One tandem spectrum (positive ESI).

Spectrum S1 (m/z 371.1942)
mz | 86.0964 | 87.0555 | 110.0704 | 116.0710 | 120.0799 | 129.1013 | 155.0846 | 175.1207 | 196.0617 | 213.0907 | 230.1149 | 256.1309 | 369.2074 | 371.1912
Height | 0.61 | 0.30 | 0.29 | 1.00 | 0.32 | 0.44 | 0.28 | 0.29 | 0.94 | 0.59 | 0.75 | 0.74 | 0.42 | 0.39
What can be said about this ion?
Best ion formula, uncertain: C16H27N4O6+. This spectrum alone may not be enough to confirm it. Elutes at 2.3 min.
Peaks: 371.1912: C16H27N4O6+ precursor | 256.1309: C11H18N3O4+ | 230.1149: C9H16N3O4+ | 196.0617: C9H10NO4+ | 175.1207: C6H15N4O2+ | 155.0846: C12H11+ | 129.1013: C6H13N2O+ | 120.0799: C8H10N+ | 116.0710: C5H10NO2+ | 110.0704: C5H8N3+ | 87.0555: C3H7N2O+ | 86.0964: C5H12N+

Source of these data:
Organism: Mus musculus
Instrument: maXis
Preparation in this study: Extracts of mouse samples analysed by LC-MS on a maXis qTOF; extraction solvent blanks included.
Model: MUP-uPA
Genotype: Rag1 knockout
Study: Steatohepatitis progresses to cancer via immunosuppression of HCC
Tags: HCC, NAFLD, NASH
Accession: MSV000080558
